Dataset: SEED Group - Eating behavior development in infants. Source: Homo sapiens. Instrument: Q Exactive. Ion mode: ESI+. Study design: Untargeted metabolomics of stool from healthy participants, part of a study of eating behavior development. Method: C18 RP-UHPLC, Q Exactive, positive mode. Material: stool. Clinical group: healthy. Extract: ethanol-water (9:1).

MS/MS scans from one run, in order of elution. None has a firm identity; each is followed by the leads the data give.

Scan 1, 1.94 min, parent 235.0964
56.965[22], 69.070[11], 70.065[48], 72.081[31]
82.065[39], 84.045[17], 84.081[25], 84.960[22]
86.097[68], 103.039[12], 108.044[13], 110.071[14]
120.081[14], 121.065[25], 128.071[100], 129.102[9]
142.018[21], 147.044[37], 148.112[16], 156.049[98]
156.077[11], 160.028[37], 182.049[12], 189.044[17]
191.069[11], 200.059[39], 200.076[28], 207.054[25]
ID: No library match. No formula scored well. Mass differences fit H2O + NH3 to 200.059. Small ions: 156.077 C6H10N3O2+, 129.102 C6H13N2O+, 128.071 C6H10NO2+, 121.065 C8H9O+, 110.071 C5H8N3+, 103.039 C4H7O3+, 86.097 C5H12N+, 84.081 C5H10N+, 84.045 C4H6NO+, 82.065 C5H8N+, 72.081 C4H10N+, 70.065 C4H8N+, 69.070 C5H9+. Commonly read as 86.097 (leucine or isoleucine immonium), 84.081 (lysine or pipecolate immonium), 84.045 (glutamate or glutamine fragment), though other structures fit.

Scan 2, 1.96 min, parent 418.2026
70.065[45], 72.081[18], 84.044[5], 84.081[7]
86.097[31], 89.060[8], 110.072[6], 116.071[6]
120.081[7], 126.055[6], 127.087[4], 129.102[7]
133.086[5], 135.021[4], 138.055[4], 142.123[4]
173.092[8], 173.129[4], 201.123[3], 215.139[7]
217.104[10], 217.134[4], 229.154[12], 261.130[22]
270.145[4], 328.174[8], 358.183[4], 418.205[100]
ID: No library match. No formula scored well. Small ions: 173.129 C8H17N2O2+, 173.092 C7H13N2O3+, 142.123 C8H16NO+, 138.055 C7H8NO2+, 127.087 C6H11N2O+, 126.055 C6H8NO2+, 120.081 C8H10N+, 116.071 C5H10NO2+, 89.060 C4H9O2+, 86.097 C5H12N+, 84.081 C5H10N+, 84.044 C4H6NO+, 72.081 C4H10N+, 70.065 C4H8N+. Commonly read as 120.081 (phenylalanine immonium), 89.060 (polyethylene glycol unit), 86.097 (leucine or isoleucine immonium), though other structures fit.

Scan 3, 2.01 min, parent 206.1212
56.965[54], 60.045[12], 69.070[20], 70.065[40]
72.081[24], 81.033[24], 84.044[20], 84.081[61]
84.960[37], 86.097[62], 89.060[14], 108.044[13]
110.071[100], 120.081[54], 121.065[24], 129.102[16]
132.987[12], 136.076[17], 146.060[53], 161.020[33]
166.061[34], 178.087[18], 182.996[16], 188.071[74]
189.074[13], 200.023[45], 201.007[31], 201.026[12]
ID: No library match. No formula scored well. Small ions: 129.102 C6H13N2O+, 89.060 C4H9O2+, 86.097 C5H12N+, 84.081 C5H10N+, 72.081 C4H10N+, 70.065 C4H8N+, 69.070 C5H9+, 60.045 C2H6NO+. Commonly read as 86.097 (leucine or isoleucine immonium), 84.081 (lysine or pipecolate immonium), 70.065 (proline immonium), though other structures fit.

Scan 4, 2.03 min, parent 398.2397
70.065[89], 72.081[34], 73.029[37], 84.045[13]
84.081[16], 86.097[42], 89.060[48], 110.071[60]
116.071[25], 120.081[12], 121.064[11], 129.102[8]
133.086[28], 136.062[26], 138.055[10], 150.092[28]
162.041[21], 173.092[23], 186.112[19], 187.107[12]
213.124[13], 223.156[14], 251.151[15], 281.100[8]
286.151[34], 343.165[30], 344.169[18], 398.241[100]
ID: Ion formula probably C18H32N5O5+. Another ion of the same compound would help confirm this.
Peak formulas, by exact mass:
  m/z 70.065 C4H8N+
  m/z 72.081 C4H10N+
  m/z 73.029 C3H5O2+
  m/z 84.045 C4H6NO+
  m/z 84.081 C5H10N+
  m/z 86.097 C5H12N+
  m/z 110.071 C5H8N3+
  m/z 116.071 C5H10NO2+
  m/z 120.081 C8H10N+
  m/z 121.064 C8H9O+
  m/z 129.102 C6H13N2O+
  m/z 136.062 C5H6N5+
  m/z 138.055 C7H8NO2+
  m/z 150.092 C9H12NO+
  m/z 162.041 C6H4N5O+
  m/z 173.092 C7H13N2O3+
  m/z 186.112 C9H16NO3+
  m/z 187.107 C8H15N2O3+
  m/z 213.124 C10H17N2O3+
  m/z 223.156 C11H19N4O+
  m/z 251.151 C12H19N4O2+
  m/z 286.151 C11H20N5O4+
  m/z 398.241 C18H32N5O5+ (precursor)

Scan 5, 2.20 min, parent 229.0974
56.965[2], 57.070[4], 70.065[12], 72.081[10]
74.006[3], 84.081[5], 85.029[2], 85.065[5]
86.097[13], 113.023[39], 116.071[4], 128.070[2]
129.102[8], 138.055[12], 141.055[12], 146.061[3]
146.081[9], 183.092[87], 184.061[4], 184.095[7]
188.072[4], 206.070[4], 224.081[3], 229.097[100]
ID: Ion formula probably C13H13N2O2+.
Peak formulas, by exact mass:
  m/z 70.065 C4H8N+
  m/z 85.065 C5H9O+
  m/z 138.055 C7H8NO2+
  m/z 183.092 C12H11N2+
  m/z 229.097 C13H13N2O2+ (precursor)

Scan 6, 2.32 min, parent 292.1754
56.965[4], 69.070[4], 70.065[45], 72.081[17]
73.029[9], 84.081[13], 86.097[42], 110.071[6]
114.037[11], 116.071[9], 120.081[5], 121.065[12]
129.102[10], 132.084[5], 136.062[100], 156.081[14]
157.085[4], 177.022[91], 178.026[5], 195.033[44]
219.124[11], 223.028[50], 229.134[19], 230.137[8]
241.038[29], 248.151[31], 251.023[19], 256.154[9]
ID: Ion formula probably C13H26NO6+. Another ion of the same compound would help confirm this.

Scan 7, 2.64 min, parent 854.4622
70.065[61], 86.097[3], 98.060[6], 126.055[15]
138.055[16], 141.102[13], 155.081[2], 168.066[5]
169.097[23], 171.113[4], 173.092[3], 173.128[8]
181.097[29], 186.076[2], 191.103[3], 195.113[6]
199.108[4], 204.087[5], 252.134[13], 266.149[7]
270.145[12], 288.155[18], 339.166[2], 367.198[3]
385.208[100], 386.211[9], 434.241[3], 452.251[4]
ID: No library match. No formula scored well. Small ions: 173.128 C8H17N2O2+, 169.097 C8H13N2O2+, 141.102 C7H13N2O+, 138.055 C7H8NO2+, 126.055 C6H8NO2+, 98.060 C5H8NO+, 70.065 C4H8N+. Commonly read as 70.065 (proline immonium), though other structures fit.

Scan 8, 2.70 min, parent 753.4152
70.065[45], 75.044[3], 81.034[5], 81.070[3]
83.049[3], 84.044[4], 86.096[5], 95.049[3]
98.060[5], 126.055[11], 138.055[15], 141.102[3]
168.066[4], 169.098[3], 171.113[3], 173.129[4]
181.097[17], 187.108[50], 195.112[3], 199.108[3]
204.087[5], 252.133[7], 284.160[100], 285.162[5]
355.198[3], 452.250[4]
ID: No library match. No formula scored well. Small ions: 138.055 C7H8NO2+, 126.055 C6H8NO2+, 86.096 C5H12N+, 81.034 C5H5O+, 70.065 C4H8N+. Commonly read as 70.065 (proline immonium), though other structures fit.

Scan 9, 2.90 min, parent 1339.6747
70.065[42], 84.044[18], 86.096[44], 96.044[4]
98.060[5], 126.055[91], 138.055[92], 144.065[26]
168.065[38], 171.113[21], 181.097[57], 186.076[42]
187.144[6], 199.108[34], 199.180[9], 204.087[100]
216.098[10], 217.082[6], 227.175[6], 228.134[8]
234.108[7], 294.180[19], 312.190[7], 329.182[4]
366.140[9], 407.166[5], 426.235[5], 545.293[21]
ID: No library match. No formula scored well. Small ions: 171.113 C8H15N2O2+, 168.065 C8H10NO3+, 144.065 C6H10NO3+, 138.055 C7H8NO2+, 126.055 C6H8NO2+, 86.096 C5H12N+, 84.044 C4H6NO+, 70.065 C4H8N+. Commonly read as 86.096 (leucine or isoleucine immonium), 84.044 (glutamate or glutamine fragment), 70.065 (proline immonium), though other structures fit.

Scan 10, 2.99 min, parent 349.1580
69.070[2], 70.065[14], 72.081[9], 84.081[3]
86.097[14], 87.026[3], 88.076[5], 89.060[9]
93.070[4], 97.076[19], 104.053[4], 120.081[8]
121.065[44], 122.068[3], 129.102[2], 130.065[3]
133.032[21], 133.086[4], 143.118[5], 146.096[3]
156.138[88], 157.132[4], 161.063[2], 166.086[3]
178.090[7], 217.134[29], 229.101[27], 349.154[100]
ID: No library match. Formula candidates: C18H25N2O3S+ 0.68. If right, neutral C18H24N2O3S, [M+H]+. Under C18H25N2O3S+: peaks explained: 229.101 C10H17N2O2S+, 217.134 C13H17N2O+, 178.090 C7H16NO2S+, 156.138 C9H18NO+, 143.118 C7H15N2O+, 133.032 C5H9O2S+, 121.065 C8H9O+, 120.081 C8H10N+, 104.053 C4H10NS+, 97.076 C5H9N2+, 93.070 C7H9+, 88.076 C4H10NO+, 86.097 C5H12N+, 72.081 C4H10N+, 70.065 C4H8N+.

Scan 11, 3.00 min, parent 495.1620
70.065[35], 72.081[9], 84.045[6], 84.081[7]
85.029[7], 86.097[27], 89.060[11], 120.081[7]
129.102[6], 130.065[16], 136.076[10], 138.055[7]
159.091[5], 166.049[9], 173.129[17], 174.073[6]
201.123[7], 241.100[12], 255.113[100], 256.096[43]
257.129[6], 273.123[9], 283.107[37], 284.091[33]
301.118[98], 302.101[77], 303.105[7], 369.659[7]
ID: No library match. Formula candidates: C22H27N2O11+ 0.17. Small ions: 173.129 C8H17N2O2+, 159.091 C10H11N2+, 138.055 C7H8NO2+, 136.076 C8H10NO+, 130.065 C9H8N+, 129.102 C6H13N2O+, 120.081 C8H10N+, 89.060 C4H9O2+, 86.097 C5H12N+, 85.029 C4H5O2+, 84.081 C5H10N+, 84.045 C4H6NO+, 72.081 C4H10N+, 70.065 C4H8N+. Commonly read as 130.065 (indole methylene), 86.097 (leucine or isoleucine immonium), 70.065 (proline immonium), though other structures fit.

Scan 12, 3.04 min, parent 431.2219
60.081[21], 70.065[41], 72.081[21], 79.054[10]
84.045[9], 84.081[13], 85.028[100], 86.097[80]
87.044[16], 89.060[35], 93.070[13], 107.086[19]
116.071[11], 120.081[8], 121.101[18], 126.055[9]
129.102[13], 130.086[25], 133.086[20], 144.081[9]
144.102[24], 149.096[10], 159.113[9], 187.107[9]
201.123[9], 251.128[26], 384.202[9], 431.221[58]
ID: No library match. Formula candidates: C20H35N2O6S+ 0.10. Small ions: 159.113 C7H15N2O2+, 149.096 C10H13O+, 144.102 C7H14NO2+, 144.081 C10H10N+, 130.086 C6H12NO2+, 129.102 C6H13N2O+, 126.055 C6H8NO2+, 121.101 C9H13+, 120.081 C8H10N+, 116.071 C5H10NO2+, 107.086 C8H11+, 93.070 C7H9+, 89.060 C4H9O2+, 87.044 C4H7O2+, 86.097 C5H12N+, 85.028 C4H5O2+, 84.081 C5H10N+, 84.045 C4H6NO+, 79.054 C6H7+, 72.081 C4H10N+, 70.065 C4H8N+, 60.081 C3H10N+. Commonly read as 89.060 (polyethylene glycol unit), 86.097 (leucine or isoleucine immonium), 85.028 (the acylcarnitine marker), though other structures fit.

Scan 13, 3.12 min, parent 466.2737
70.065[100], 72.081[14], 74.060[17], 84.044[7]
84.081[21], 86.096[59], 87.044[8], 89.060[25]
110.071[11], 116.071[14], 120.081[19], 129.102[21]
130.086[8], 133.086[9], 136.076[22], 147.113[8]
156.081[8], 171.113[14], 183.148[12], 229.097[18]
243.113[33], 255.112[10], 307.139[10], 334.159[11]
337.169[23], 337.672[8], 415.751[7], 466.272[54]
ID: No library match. Formula candidates: C24H40N3O4S+ 0.46. Small ions: 171.113 C8H15N2O2+, 156.081 C11H10N+, 147.113 C6H15N2O2+, 130.086 C6H12NO2+, 129.102 C6H13N2O+, 120.081 C8H10N+, 116.071 C5H10NO2+, 110.071 C5H8N3+, 89.060 C4H9O2+, 87.044 C4H7O2+, 86.096 C5H12N+, 84.081 C5H10N+, 84.044 C4H6NO+, 74.060 C3H8NO+, 72.081 C4H10N+, 70.065 C4H8N+. Commonly read as 120.081 (phenylalanine immonium), 89.060 (polyethylene glycol unit), 86.096 (leucine or isoleucine immonium), though other structures fit.

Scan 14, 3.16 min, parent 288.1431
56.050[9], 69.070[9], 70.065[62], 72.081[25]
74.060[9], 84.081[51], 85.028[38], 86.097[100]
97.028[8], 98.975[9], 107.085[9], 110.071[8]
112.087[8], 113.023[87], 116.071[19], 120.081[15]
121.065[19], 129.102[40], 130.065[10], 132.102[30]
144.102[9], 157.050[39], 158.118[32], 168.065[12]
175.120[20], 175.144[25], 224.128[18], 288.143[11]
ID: Ion C13H22NO6+, likely [M+H]+ of C13H21NO6; structure open. A better scan would help confirm this.
Peak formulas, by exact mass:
  m/z 56.050 C3H6N+
  m/z 69.070 C5H9+
  m/z 70.065 C4H8N+
  m/z 72.081 C4H10N+
  m/z 74.060 C3H8NO+
  m/z 84.081 C5H10N+
  m/z 85.028 C4H5O2+
  m/z 86.097 C5H12N+
  m/z 97.028 C5H5O2+
  m/z 107.085 C8H11+
  m/z 113.023 C5H5O3+
  m/z 116.071 C5H10NO2+
  m/z 120.081 C8H10N+
  m/z 121.065 C8H9O+
  m/z 130.065 C9H8N+
  m/z 132.102 C6H14NO2+
  m/z 144.102 C7H14NO2+
  m/z 157.050 C7H9O4+
  m/z 158.118 C8H16NO2+
  m/z 168.065 C8H10NO3+
  m/z 224.128 C12H18NO3+
  m/z 288.143 C13H22NO6+ (precursor)

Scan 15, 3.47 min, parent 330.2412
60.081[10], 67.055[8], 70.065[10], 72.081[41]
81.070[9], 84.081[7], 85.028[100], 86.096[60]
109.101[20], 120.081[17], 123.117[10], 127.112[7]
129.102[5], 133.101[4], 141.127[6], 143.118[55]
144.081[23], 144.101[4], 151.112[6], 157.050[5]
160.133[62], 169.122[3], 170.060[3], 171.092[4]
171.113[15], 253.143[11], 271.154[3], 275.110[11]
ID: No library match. Formula candidates: C21H32NO2+ 0.11. Small ions: 160.133 C8H18NO2+, 151.112 C10H15O+, 144.081 C10H10N+, 129.102 C6H13N2O+, 127.112 C8H15O+, 123.117 C9H15+, 120.081 C8H10N+, 109.101 C8H13+, 86.096 C5H12N+, 85.028 C4H5O2+, 84.081 C5H10N+, 81.070 C6H9+, 72.081 C4H10N+, 70.065 C4H8N+, 67.055 C5H7+, 60.081 C3H10N+. Commonly read as 120.081 (phenylalanine immonium), 86.096 (leucine or isoleucine immonium), 85.028 (the acylcarnitine marker), though other structures fit.

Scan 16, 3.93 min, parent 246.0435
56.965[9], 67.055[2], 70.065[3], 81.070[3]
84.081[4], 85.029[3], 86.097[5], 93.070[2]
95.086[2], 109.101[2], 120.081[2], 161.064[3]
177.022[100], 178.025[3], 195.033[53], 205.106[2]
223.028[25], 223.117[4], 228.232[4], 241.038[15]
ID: Probably not a sample metabolite as such: calcium adduct ion, CaC11H12NO3+.

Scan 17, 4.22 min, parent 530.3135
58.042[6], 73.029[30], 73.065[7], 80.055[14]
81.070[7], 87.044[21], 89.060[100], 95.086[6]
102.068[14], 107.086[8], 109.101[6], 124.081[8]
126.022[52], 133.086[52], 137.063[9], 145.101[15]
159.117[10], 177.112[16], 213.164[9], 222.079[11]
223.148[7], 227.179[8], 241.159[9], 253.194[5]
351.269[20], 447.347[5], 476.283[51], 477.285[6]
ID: Ion formula probably C27H48NO7S+.
Peak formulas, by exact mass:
  m/z 73.029 C3H5O2+
  m/z 73.065 C4H9O+
  m/z 81.070 C6H9+
  m/z 87.044 C4H7O2+
  m/z 95.086 C7H11+
  m/z 107.086 C8H11+
  m/z 109.101 C8H13+
  m/z 126.022 C2H8NO3S+
  m/z 137.063 C5H13O2S+
  m/z 145.101 C11H13+
  m/z 159.117 C12H15+
  m/z 213.164 C16H21+
  m/z 222.079 C8H16NO4S+
  m/z 223.148 C17H19+
  m/z 227.179 C17H23+
  m/z 241.159 C17H21O+
  m/z 253.194 C19H25+
  m/z 351.269 C25H35O+
  m/z 476.283 C27H42NO4S+

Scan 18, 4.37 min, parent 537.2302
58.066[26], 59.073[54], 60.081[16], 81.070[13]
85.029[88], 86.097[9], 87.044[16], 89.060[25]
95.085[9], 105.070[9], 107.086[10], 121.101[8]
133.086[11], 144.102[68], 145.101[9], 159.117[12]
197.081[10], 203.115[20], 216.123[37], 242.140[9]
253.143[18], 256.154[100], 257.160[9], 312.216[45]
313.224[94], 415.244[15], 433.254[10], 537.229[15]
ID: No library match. Formula candidates: C22H37N2O13+ 0.11. Small ions: 159.117 C12H15+, 145.101 C11H13+, 144.102 C7H14NO2+, 121.101 C9H13+, 107.086 C8H11+, 105.070 C8H9+, 95.085 C7H11+, 89.060 C4H9O2+, 87.044 C4H7O2+, 86.097 C5H12N+, 85.029 C4H5O2+, 81.070 C6H9+, 60.081 C3H10N+, 58.066 C3H8N+. Commonly read as 89.060 (polyethylene glycol unit), 85.029 (the acylcarnitine marker), though other structures fit.

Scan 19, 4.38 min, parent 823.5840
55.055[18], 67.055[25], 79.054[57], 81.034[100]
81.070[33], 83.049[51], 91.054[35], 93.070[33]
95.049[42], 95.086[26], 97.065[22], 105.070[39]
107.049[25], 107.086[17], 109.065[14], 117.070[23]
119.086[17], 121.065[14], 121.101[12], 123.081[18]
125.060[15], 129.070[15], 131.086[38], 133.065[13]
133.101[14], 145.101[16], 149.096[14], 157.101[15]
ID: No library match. No formula scored well. Small ions: 157.101 C12H13+, 149.096 C10H13O+, 145.101 C11H13+, 131.086 C10H11+, 129.070 C10H9+, 125.060 C7H9O2+, 123.081 C8H11O+, 121.101 C9H13+, 121.065 C8H9O+, 119.086 C9H11+, 117.070 C9H9+, 109.065 C7H9O+, 107.086 C8H11+, 107.049 C7H7O+, 105.070 C8H9+, 97.065 C6H9O+, 95.086 C7H11+, 95.049 C6H7O+, 93.070 C7H9+, 91.054 C7H7+, 83.049 C5H7O+, 81.070 C6H9+, 81.034 C5H5O+, 79.054 C6H7+, 67.055 C5H7+, 55.055 C4H7+. Commonly read as 91.054 (benzyl or tropylium), though other structures fit.
